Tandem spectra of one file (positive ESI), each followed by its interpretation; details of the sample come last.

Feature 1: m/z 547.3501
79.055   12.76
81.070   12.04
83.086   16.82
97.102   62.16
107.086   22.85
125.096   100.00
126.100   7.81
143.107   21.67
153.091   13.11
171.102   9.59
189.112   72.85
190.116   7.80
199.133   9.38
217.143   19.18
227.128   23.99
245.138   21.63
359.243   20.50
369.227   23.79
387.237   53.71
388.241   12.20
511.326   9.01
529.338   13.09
C28H51O10+; most likely C28H50O10 as [M+H]+. No structure assigned. Retention time: 283 s.
Annotated peaks: m/z 79.055 C6H7+; m/z 81.070 C6H9+; m/z 83.086 C6H11+; m/z 97.102 C7H13+; m/z 107.086 C8H11+; m/z 143.107 C8H15O2+; m/z 153.091 C9H13O2+; m/z 171.102 C9H15O3+; m/z 189.112 C9H17O4+; m/z 199.133 C11H19O3+; m/z 217.143 C11H21O4+; m/z 227.128 C12H19O4+; m/z 245.138 C12H21O5+; m/z 359.243 C19H35O6+; m/z 369.227 C20H33O6+; m/z 387.237 C20H35O7+; m/z 511.326 C28H47O8+; m/z 529.338 C28H49O9+

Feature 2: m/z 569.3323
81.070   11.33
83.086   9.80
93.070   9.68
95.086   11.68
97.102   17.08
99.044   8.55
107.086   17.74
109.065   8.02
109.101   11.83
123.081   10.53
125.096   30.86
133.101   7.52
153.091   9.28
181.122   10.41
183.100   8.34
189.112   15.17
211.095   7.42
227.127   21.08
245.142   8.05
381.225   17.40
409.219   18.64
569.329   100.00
Tentative composition C28H50NaO10+. Retention time: 283 s.
Annotated peaks: m/z 81.070 C6H9+; m/z 83.086 C6H11+; m/z 93.070 C7H9+; m/z 95.086 C7H11+; m/z 97.102 C7H13+; m/z 99.044 C5H7O2+; m/z 107.086 C8H11+; m/z 109.065 C7H9O+; m/z 109.101 C8H13+; m/z 133.101 C10H13+; m/z 153.091 C9H13O2+; m/z 181.122 C11H17O2+; m/z 189.112 C9H17O4+; m/z 211.095 C9H16NaO4+; m/z 227.127 C12H19O4+; m/z 381.225 C19H34NaO6+; m/z 409.219 C20H34NaO7+; m/z 569.329 C28H50NaO10+ precursor

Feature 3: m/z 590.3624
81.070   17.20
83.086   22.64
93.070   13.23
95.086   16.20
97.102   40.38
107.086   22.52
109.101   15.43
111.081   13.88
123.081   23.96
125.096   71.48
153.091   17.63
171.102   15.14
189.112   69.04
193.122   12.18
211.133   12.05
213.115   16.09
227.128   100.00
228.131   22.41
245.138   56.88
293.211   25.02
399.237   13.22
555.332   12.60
Small ions: 111.081 C7H11O+, 109.101 C8H13+, 107.086 C8H11+, 97.102 C7H13+, 95.086 C7H11+, 93.070 C7H9+, 83.086 C6H11+, 81.070 C6H9+. Retention time: 284 s.

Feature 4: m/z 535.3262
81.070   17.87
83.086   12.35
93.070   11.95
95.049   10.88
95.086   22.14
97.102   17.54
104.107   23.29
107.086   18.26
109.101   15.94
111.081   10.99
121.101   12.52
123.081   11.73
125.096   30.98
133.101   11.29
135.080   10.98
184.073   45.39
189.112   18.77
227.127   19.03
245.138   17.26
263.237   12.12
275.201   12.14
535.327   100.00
Small ions: 133.101 C10H13+, 121.101 C9H13+, 111.081 C7H11O+, 109.101 C8H13+, 107.086 C8H11+, 104.107 C5H14NO+, 97.102 C7H13+, 95.086 C7H11+, 95.049 C6H7O+, 93.070 C7H9+, 83.086 C6H11+, 81.070 C6H9+. Possible markers: 104.107 (choline). Retention time: 284 s.

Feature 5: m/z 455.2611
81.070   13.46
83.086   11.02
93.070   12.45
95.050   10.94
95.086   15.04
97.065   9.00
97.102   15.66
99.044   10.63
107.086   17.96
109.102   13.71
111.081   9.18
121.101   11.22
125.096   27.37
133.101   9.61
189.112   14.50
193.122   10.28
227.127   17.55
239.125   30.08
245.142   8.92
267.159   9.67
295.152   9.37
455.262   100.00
Tentative composition C24H39O8+. This scan alone may not settle the call. Retention time: 284 s.
Annotated peaks: m/z 81.070 C6H9+; m/z 83.086 C6H11+; m/z 93.070 C7H9+; m/z 95.050 C6H7O+; m/z 95.086 C7H11+; m/z 97.065 C6H9O+; m/z 97.102 C7H13+; m/z 99.044 C5H7O2+; m/z 107.086 C8H11+; m/z 109.102 C8H13+; m/z 111.081 C7H11O+; m/z 121.101 C9H13+; m/z 133.101 C10H13+; m/z 189.112 C9H17O4+; m/z 193.122 C12H17O2+; m/z 227.127 C12H19O4+; m/z 267.159 C15H23O4+; m/z 455.262 C24H39O8+ precursor

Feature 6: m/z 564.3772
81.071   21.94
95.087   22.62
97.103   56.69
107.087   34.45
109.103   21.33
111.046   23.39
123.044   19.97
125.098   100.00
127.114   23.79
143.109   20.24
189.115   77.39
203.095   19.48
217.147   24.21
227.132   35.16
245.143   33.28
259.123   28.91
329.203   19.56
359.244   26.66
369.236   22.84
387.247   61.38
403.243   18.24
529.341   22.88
Tentative composition C28H54NO10+. This scan alone may not settle the call. Retention time: 284 s.

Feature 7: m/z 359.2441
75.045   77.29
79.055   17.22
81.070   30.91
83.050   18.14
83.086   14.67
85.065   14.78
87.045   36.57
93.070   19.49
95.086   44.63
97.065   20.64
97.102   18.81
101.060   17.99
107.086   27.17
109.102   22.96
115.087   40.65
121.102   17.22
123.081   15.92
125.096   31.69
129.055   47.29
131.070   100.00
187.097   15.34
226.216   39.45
Tentative composition C19H35O6+. This ion alone may not settle the call. Retention time: 285 s.
Annotated peaks: m/z 75.045 C3H7O2+; m/z 79.055 C6H7+; m/z 81.070 C6H9+; m/z 83.050 C5H7O+; m/z 83.086 C6H11+; m/z 85.065 C5H9O+; m/z 87.045 C4H7O2+; m/z 93.070 C7H9+; m/z 95.086 C7H11+; m/z 97.065 C6H9O+; m/z 97.102 C7H13+; m/z 101.060 C5H9O2+; m/z 107.086 C8H11+; m/z 109.102 C8H13+; m/z 121.102 C9H13+; m/z 129.055 C6H9O3+; m/z 131.070 C6H11O3+; m/z 187.097 C9H15O4+

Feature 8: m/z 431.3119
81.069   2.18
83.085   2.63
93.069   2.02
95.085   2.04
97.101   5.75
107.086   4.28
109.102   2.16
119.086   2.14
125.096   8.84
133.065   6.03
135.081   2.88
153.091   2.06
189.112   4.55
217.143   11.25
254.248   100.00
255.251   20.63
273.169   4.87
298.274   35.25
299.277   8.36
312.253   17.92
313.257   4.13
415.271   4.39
Tentatively CCCCCCCCCCCCCC(=O)N(CCO)CCN(CC(=O)O)CC(=O)O or a related isomer (C22H42N2O6, [M+H]+). Class: Carboxylic acids and derivatives. This scan alone may not settle the call. Retention time: 285 s.
Annotated peaks: m/z 97.101 C7H13+; m/z 107.086 C8H11+; m/z 133.065 C9H9O+; m/z 189.112 C9H17O4+; m/z 217.143 C11H21O4+; m/z 254.248 C16H32NO+; m/z 273.169 C14H25O5+; m/z 298.274 C18H36NO2+; m/z 312.253 C18H34NO3+
Possible structures for C22H42N2O6 [M+H]+ (probability): CCCCCCCCCCCCCC(=O)N(CCO)CCN(CC(=O)O)CC(=O)O, p=0.37; something else, p=0.63

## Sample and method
Listed for the study as a whole: Homo sapiens, environmental samples
Acquired on: Orbitrap (Q-Exactive)
Preparation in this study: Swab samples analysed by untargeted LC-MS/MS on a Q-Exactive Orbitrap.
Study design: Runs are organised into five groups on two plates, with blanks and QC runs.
Sample: material: swab
